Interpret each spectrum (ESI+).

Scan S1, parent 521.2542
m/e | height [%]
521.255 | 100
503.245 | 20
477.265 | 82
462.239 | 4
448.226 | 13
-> Ion C32H33N4O3+, likely [M+H]+ of C32H32N4O3; structure open. Estimated probability 0.72. tR 687 s.
Peaks:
477.265: C31H33N4O+ loss of CO2
503.245: C32H31N4O2+ loss of H2O
521.255: C32H33N4O3+ (precursor)

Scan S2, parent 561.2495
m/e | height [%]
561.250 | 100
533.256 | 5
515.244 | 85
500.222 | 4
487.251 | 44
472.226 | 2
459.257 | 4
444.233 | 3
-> Best ion formula, uncertain: C34H33N4O4+. Estimated probability 0.66. tR 688 s.
Peaks:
515.244: C33H31N4O2+ loss of CH2O2
533.256: C33H33N4O3+ loss of CO
561.250: C34H33N4O4+ (precursor)

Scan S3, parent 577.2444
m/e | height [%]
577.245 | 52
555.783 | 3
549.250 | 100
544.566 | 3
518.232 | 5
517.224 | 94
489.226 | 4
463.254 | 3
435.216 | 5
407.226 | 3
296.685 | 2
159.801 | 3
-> Best ion formula, uncertain: C34H33N4O5+. Estimated probability 0.70. tR 688 s.
Structure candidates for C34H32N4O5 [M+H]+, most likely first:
C=Cc1c(C)c2cc3nc(c4c5[nH]c(cc6nc(cc1[nH]2)C(C)=C6CC)c(C)c5C(=O)OC4=O)C(CCC(=O)OC)=C3C (7%)
C=CC1=C(C)c2cc3nc(c4c5[nH]c(cc6[nH]c(cc1n2)c(C)c6CC)c(C)c5C(=O)OC(=O)C4)C(=CCC(=O)O)C3C (6%)
C=Cc1c(C)c2cc3nc(c4c5nc(cc6[nH]c(cc1[nH]2)c(C)c6CC)C(C)=C5C(=O)OC(=O)C4)C1(C3)CC1CC(=O)O (4%)
something else (83%)
Peaks:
517.224: C32H29N4O3+ loss of C2H4O2
549.250: C33H33N4O4+ loss of CO
577.245: C34H33N4O5+ (precursor)

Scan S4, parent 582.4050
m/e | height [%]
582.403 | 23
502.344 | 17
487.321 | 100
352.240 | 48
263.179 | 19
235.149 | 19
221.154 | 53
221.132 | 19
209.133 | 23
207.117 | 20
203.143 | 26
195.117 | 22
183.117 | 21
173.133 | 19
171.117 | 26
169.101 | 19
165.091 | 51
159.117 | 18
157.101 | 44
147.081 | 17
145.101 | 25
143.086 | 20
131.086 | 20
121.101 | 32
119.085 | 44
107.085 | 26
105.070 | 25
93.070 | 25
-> Small ions: 173.133 C13H17+, 171.117 C13H15+, 169.101 C13H13+, 159.117 C12H15+, 157.101 C12H13+, 145.101 C11H13+, 143.086 C11H11+, 131.086 C10H11+, 121.101 C9H13+, 119.085 C9H11+, 107.085 C8H11+, 105.070 C8H9+, 93.070 C7H9+. tR 691 s.

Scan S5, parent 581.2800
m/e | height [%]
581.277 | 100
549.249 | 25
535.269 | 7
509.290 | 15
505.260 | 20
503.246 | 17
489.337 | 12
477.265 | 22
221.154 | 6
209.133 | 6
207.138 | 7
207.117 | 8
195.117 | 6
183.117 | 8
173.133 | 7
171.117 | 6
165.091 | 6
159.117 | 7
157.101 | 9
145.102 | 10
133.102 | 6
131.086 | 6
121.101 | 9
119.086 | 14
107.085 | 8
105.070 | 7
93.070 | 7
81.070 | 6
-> Small ions: 173.133 C13H17+, 171.117 C13H15+, 165.091 C10H13O2+, 159.117 C12H15+, 157.101 C12H13+, 145.102 C11H13+, 133.102 C10H13+, 131.086 C10H11+, 121.101 C9H13+, 119.086 C9H11+, 107.085 C8H11+, 105.070 C8H9+, 93.070 C7H9+, 81.070 C6H9+. tR 692 s.

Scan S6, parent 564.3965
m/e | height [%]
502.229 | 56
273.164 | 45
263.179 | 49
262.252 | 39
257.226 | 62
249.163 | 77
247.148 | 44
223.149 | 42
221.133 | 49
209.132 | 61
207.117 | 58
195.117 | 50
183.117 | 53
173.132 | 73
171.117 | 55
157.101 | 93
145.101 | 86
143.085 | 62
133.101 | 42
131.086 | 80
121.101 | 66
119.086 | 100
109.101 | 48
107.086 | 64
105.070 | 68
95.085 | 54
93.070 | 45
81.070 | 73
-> Small ions: 173.132 C13H17+, 171.117 C13H15+, 157.101 C12H13+, 145.101 C11H13+, 143.085 C11H11+, 133.101 C10H13+, 131.086 C10H11+, 121.101 C9H13+, 119.086 C9H11+, 109.101 C8H13+, 107.086 C8H11+, 105.070 C8H9+, 95.085 C7H11+, 93.070 C7H9+, 81.070 C6H9+. tR 693 s.

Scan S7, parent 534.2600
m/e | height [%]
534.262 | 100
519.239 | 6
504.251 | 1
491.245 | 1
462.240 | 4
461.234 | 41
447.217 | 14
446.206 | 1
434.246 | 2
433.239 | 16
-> Best ion formula, uncertain: C33H33N4O3+. What was isolated is the M+1 isotope of that ion. Estimated probability 0.64. tR 696 s.

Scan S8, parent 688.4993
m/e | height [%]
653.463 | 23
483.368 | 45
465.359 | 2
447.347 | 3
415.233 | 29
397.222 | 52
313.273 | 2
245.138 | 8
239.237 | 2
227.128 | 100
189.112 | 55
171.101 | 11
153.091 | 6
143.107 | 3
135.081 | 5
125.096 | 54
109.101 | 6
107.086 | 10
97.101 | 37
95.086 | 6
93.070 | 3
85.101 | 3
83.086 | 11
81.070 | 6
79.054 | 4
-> Best ion formula, uncertain: C37H70NO10+. tR 700 s.
Peaks:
81.070: C6H9+
83.086: C6H11+
95.086: C7H11+
97.101: C7H13+
107.086: C8H11+
109.101: C8H13+
125.096: C8H13O+
135.081: C9H11O+
153.091: C9H13O2+
171.101: C9H15O3+
189.112: C9H17O4+
227.128: C12H19O4+
245.138: C12H21O5+
415.233: C21H35O8+
483.368: C28H51O6+
653.463: C37H65O9+ loss of H2O + NH3

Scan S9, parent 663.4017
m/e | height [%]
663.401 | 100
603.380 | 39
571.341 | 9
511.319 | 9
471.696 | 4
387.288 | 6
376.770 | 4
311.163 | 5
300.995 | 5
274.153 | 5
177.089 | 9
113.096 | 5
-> Ion C42H56NaO5+, likely [M+Na]+ of C42H56O5; structure open. Likely class: Prenol lipids. Estimated probability 0.79. tR 700 s.
Structure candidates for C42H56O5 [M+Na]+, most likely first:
Crassostreaxanthin A acetate, CC(=O)CC1CC(C)C(C)(CC(=O)C(C)=CC=CC(C)=CC=CC=C(C)C=CC=C(C)C#CC2=C(C)CC(OC(C)=O)CC2(C)C)O1 (33%)
something else (67%)
Peaks:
113.096: C7H13O+
177.089: C9H14NaO2+
274.153: C15H23NaO3+•
311.163: C18H24NaO3+
387.288: C23H40NaO3+
603.380: C40H52NaO3+ loss of C2H4O2
663.401: C42H56NaO5+ (precursor)

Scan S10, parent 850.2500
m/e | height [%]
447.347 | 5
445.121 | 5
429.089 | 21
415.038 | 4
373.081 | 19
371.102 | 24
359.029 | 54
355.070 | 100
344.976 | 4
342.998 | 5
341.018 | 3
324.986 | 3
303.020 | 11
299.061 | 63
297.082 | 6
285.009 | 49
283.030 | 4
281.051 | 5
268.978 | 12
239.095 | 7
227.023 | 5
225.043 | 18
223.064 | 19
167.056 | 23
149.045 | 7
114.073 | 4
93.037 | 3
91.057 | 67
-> Likely siloxane background ion. Estimated probability 0.95. tR 702 s.

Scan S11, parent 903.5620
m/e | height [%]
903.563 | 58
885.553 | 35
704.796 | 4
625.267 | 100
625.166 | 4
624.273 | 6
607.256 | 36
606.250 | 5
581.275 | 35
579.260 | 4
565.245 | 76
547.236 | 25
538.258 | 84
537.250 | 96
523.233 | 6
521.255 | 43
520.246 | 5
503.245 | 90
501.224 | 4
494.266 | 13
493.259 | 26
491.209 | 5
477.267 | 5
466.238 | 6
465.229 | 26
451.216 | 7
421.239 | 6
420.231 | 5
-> Tentatively C=Cc1c(C)c2cc3nc(c4c5nc(cc6[nH]c(cc1[nH]2)c(C)c6CC)C(C)=C5C(=O)OC4(O)C(=O)OC)C(CCC(=O)OCC=C(C)CCCC(C)CCCC(C)CCCC(C)C)C3C or a related isomer (C55H74N4O7, [M+H]+). Likely class: Tetrapyrroles and derivatives. Estimated probability 0.61. tR 702 s.
Structure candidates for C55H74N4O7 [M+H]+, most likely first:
C=Cc1c(C)c2cc3nc(c4c5nc(cc6[nH]c(cc1[nH]2)c(C)c6CC)C(C)=C5C(=O)OC4(O)C(=O)OC)C(CCC(=O)OCC=C(C)CCCC(C)CCCC(C)CCCC(C)C)C3C (61%)
something else (39%)
Peaks:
451.216: C33H27N2+
465.229: C29H29N4O2+
466.238: C31H32NO3+
491.209: C30H27N4O3+
494.266: C28H36N3O5+
503.245: C32H31N4O2+
523.233: C31H31N4O4+
537.250: C32H33N4O4+
538.258: C34H36NO5+
565.245: C33H33N4O5+
581.275: C34H37N4O5+
606.250: C37H36NO7+
607.256: C35H35N4O6+
624.273: C36H38N3O7+
625.267: C35H37N4O7+
885.553: C55H73N4O6+ loss of H2O
903.563: C55H75N4O7+ (precursor)

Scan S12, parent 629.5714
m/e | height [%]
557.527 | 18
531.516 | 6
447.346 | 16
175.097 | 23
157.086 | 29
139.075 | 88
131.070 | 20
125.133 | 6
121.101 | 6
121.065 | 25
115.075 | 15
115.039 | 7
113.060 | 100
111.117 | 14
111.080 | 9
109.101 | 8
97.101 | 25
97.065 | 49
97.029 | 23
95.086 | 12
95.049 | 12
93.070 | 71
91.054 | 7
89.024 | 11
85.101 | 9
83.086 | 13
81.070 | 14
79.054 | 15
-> Tentative formulas, best first: C38H77O6+ (96% of fragment height). The first would be C38H76O6 as [M+H]+. Under C38H77O6+: peaks explained: 557.527 C38H69O2+, 175.097 C8H15O4+, 157.086 C8H13O3+, 139.075 C8H11O2+, 131.070 C6H11O3+, 125.133 C9H17+, 121.101 C9H13+, 121.065 C8H9O+, 115.075 C6H11O2+, 115.039 C5H7O3+, 113.060 C6H9O2+, 111.117 C8H15+, 111.080 C7H11O+, 109.101 C8H13+, 97.101 C7H13+, 97.065 C6H9O+, 97.029 C5H5O2+, 95.086 C7H11+, 95.049 C6H7O+, 93.070 C7H9+, 91.054 C7H7+, 89.024 C3H5O3+, 85.101 C6H13+, 83.086 C6H11+, 81.070 C6H9+, 79.054 C6H7+. tR 704 s.

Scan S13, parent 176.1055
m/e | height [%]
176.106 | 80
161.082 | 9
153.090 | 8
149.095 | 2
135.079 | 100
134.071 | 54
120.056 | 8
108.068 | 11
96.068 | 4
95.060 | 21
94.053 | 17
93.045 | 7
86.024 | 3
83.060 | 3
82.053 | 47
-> Small ions: 161.082 C8H9N4+, 134.071 C7H8N3+, 120.056 C6H6N3+. tR 707 s.

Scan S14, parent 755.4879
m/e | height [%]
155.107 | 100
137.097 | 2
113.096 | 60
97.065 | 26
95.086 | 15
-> Tentative formulas, best first: C48H67O7+ (100% of fragment height); C41H72O10P+ (100% of fragment height). The first would be C48H66O7 as [M+H]+. Under C48H67O7+: assigned ions: 155.107 C9H15O2+, 113.096 C7H13O+, 97.065 C6H9O+, 95.086 C7H11+. tR 710 s.

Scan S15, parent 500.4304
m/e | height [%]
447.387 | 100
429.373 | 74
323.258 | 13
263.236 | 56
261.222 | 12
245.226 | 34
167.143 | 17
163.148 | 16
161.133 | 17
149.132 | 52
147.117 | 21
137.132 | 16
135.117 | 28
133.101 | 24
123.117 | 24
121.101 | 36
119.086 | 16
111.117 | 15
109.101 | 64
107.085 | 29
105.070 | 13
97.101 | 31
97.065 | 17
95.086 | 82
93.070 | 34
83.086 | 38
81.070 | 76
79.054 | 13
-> Best ion formula, uncertain: C29H58NO5+. Estimated probability 0.69. tR 712 s.
Peaks:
79.054: C6H7+
81.070: C6H9+
83.086: C6H11+
93.070: C7H9+
95.086: C7H11+
97.065: C6H9O+
97.101: C7H13+
105.070: C8H9+
107.085: C8H11+
109.101: C8H13+
111.117: C8H15+
119.086: C9H11+
121.101: C9H13+
123.117: C9H15+
133.101: C10H13+
135.117: C10H15+
137.132: C10H17+
147.117: C11H15+
149.132: C11H17+
161.133: C12H17+
163.148: C12H19+
167.143: C11H19O+
245.226: C18H29+
261.222: C18H29O+
263.236: C18H31O+
429.373: C29H49O2+ loss of H9NO3

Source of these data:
Source given for the study: environmental samples
Acquired on: Q Exactive
Run details: method: C18 reverse phase, positive ESI, Q Exactive; material: seawater dissolved organic matter; extract: PPL solid-phase extraction, methanol elution
Dataset: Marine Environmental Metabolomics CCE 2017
